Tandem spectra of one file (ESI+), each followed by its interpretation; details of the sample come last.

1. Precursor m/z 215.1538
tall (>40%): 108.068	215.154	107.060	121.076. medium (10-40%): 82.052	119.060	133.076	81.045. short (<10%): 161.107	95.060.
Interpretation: Ion C14H19N2+, likely [M+H]+ of C14H18N2; structure open. tR 379 s.
Peaks:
  81.045 C4H5N2+
  95.060 C5H7N2+
  107.060 C6H7N2+
  119.060 C7H7N2+
  215.154 C14H19N2+ (precursor)

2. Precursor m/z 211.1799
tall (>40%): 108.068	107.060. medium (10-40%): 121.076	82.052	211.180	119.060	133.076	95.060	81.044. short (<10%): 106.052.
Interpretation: Low-mass fragments fit 95.060 C5H7N2+, 81.044 C4H5N2+. Tentative formulas, best first: C12H23N2O+ (score 0.31, explains 57%). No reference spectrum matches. tR 383 s.

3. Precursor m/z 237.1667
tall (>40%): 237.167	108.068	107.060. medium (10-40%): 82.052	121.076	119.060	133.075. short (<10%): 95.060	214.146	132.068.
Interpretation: Formula: undetermined. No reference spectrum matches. tR 387 s.

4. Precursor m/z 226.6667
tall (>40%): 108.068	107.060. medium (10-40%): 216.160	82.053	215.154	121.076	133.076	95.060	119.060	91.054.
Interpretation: Formula: undetermined. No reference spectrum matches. tR 389 s.

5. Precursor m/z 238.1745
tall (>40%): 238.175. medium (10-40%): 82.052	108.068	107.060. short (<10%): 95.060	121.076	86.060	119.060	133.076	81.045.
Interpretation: Formula: undetermined. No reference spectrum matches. tR 391 s.

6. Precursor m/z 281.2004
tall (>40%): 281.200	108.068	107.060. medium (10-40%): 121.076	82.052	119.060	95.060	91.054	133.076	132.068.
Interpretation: Tentative formulas, best first: C19H25N2+ (score 0.68, explains 100%). Top candidate: [M+H]+ of C19H24N2. Under C19H25N2+: main product ions: 119.060 C7H7N2+, 107.060 C6H7N2+, 95.060 C5H7N2+, 91.054 C7H7+. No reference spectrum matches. tR 386 s.

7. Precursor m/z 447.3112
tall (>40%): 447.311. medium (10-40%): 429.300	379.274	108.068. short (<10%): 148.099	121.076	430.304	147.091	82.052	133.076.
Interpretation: Mass differences fit H2O to 429.300. Tentative formulas, best first: C28H39N4O+ (score 0.32, explains 91%); C27H44ClN2O+ (score 0.08, explains 91%). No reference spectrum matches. tR 379 s.

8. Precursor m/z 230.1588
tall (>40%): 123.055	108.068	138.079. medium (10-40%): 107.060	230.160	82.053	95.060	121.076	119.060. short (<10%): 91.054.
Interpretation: Formula: undetermined. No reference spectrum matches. tR 383 s.

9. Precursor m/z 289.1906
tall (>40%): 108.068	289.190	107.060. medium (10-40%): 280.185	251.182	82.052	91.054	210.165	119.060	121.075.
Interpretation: Ion C17H25N2O2+, likely [M+H]+ of C17H24N2O2; structure open. tR 387 s.
Peaks:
  91.054 C7H7+
  107.060 C6H7N2+
  119.060 C7H7N2+
  289.190 C17H25N2O2+ (precursor)

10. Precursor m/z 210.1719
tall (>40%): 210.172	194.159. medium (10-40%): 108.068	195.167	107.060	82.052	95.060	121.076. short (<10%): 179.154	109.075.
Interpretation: Low-mass fragments fit 95.060 C5H7N2+. Formula: undetermined. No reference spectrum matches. tR 379 s.

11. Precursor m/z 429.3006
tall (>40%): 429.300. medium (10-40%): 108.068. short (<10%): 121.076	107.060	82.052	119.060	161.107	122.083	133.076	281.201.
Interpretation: Low-mass fragments fit 119.060 C7H7N2+. Tentative formulas, best first: C28H37N4+ (score 0.18, explains 96%). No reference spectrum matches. tR 380 s.

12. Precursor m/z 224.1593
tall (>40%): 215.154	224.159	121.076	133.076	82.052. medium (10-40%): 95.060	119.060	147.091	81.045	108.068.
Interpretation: Formula: undetermined. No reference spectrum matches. tR 379 s.

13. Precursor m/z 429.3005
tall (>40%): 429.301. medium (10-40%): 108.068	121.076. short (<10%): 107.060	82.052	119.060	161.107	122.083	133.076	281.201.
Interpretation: Tentative formulas, best first: C28H37N4+ (score 0.17, explains 96%). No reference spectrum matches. tR 380 s.

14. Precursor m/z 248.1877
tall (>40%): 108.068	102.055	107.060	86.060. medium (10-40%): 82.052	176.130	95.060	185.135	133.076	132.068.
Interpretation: Low-mass fragments fit 107.060 C6H7N2+, 95.060 C5H7N2+. Formula: undetermined. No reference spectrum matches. tR 388 s.

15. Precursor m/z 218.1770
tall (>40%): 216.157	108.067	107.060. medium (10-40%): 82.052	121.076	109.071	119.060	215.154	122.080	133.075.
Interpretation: Formula: undetermined. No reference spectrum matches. tR 385 s.

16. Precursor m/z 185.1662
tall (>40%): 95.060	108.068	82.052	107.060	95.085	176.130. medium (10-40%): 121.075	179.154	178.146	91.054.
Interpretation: Low-mass fragments fit 95.085 C7H11+. Formula: undetermined. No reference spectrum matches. tR 381 s.

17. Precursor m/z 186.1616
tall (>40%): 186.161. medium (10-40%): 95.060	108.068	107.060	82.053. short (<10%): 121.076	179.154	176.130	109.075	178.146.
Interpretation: Formula: undetermined. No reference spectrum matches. tR 384 s.

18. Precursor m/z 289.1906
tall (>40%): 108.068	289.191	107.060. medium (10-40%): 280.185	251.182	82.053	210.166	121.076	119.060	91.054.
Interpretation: Ion C17H25N2O2+, likely [M+H]+ of C17H24N2O2; structure open. tR 389 s.
Peaks:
  91.054 C7H7+
  107.060 C6H7N2+
  119.060 C7H7N2+
  289.191 C17H25N2O2+ (precursor)

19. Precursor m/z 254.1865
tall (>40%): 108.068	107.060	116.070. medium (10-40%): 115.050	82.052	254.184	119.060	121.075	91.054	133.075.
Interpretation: Tentative formulas, best first: C13H24N3O2+ (score 0.82, explains 86%). Top candidate: [M+H]+ of C13H23N3O2. Under C13H24N3O2+: main product ions: 119.060 C7H7N2+, 116.070 C5H10NO2+, 115.050 C4H7N2O2+, 107.060 C6H7N2+, 91.054 C7H7+. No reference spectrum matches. tR 391 s.

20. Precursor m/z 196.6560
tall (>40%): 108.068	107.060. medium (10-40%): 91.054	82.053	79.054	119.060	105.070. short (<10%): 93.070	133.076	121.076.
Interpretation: Formula: undetermined. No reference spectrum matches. tR 391 s.

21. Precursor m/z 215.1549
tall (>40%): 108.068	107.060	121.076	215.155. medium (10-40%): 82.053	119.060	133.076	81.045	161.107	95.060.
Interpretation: Ion C14H19N2+, likely [M+H]+ of C14H18N2; structure open. tR 380 s.
Peaks:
  81.045 C4H5N2+
  95.060 C5H7N2+
  107.060 C6H7N2+
  119.060 C7H7N2+
  215.155 C14H19N2+ (precursor)

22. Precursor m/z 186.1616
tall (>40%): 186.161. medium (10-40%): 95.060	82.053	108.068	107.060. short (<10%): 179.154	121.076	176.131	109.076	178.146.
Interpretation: Formula: undetermined. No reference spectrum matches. tR 385 s.

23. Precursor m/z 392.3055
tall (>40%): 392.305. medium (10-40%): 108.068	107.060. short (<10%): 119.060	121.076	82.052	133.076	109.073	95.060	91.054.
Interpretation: Tentative formulas, best first: C26H38N3+ (score 0.88, explains 92%). Top candidate: [M+H]+ of C26H37N3. Under C26H38N3+: main product ions: 119.060 C7H7N2+, 107.060 C6H7N2+, 95.060 C5H7N2+, 91.054 C7H7+. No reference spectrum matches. tR 390 s.

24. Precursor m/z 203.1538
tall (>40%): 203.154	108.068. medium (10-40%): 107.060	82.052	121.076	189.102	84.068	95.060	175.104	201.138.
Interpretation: Best ion formula, uncertain: C13H19N2+. This spectrum alone may not be enough to confirm it. tR 382 s.
Candidates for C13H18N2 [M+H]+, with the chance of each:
  2-hexyl-1H-benzimidazole, CCCCCCc1nc2ccccc2[nH]1, p=21%
  something else, p=79%
Peaks:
  95.060 C5H7N2+
  107.060 C6H7N2+
  203.154 C13H19N2+ (precursor)

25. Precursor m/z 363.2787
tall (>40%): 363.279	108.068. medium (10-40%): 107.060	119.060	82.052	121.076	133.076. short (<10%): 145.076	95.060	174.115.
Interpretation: Tentative formulas, best first: C25H35N2+ (score 0.52, explains 82%). Under C25H35N2+: assigned ions: 119.060 C7H7N2+, 107.060 C6H7N2+, 95.060 C5H7N2+. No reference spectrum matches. tR 391 s.

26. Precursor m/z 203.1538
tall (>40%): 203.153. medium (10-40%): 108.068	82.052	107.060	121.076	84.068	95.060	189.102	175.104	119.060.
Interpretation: Low-mass fragments fit 95.060 C5H7N2+. Tentative formulas, best first: C13H19N2+ (score 0.46, explains 89%). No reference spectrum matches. tR 381 s.

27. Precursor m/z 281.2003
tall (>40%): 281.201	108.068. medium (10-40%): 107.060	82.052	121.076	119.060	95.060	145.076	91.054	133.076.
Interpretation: Tentative formulas, best first: C19H25N2+ (score 0.54, explains 89%). Top candidate: [M+H]+ of C19H24N2. Under C19H25N2+: fragments: 119.060 C7H7N2+, 107.060 C6H7N2+, 95.060 C5H7N2+, 91.054 C7H7+. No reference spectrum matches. tR 385 s.

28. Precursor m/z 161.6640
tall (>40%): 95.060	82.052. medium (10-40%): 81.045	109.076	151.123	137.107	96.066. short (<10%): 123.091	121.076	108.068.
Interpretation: Formula: undetermined. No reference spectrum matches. tR 379 s.

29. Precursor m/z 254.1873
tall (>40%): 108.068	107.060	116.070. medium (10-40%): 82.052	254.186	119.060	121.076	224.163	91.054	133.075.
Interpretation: Low-mass fragments fit 116.070 C5H10NO2+, 91.054 C7H7+. Commonly read as 91.054 (benzyl or tropylium), though other structures fit. Formula: undetermined. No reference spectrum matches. tR 390 s.

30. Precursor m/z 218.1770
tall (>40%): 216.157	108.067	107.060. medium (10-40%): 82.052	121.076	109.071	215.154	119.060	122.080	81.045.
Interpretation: Formula: undetermined. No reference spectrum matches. tR 387 s.

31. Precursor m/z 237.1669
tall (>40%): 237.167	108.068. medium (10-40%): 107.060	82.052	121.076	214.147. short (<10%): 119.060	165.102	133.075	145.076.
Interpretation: Formula: undetermined. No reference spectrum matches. tR 385 s.

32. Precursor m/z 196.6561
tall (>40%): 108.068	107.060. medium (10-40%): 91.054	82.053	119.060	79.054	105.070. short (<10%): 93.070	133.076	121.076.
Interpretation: Formula: undetermined. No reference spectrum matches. tR 389 s.

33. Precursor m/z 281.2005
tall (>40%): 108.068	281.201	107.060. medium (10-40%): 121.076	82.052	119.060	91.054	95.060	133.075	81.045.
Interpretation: Tentative formulas, best first: C19H25N2+ (score 0.61, explains 92%). Top candidate: [M+H]+ of C19H24N2. Under C19H25N2+: peaks explained: 119.060 C7H7N2+, 107.060 C6H7N2+, 95.060 C5H7N2+, 91.054 C7H7+, 81.045 C4H5N2+. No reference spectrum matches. tR 388 s.

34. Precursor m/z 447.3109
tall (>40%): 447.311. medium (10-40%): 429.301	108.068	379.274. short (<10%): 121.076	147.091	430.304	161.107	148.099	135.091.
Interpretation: Mass differences fit H2O to 429.301. Tentative formulas, best first: C28H39N4O+ (score 0.32, explains 91%). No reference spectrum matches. tR 383 s.

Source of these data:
Source: Spongionella (sponge)
Run details: method: C18 reversed phase, positive ESI, Bruker ImpactII Qq-TOF; setting: Solomon Islands; extract: dichloromethane-methanol (1:1); material: frozen sponge tissue
Data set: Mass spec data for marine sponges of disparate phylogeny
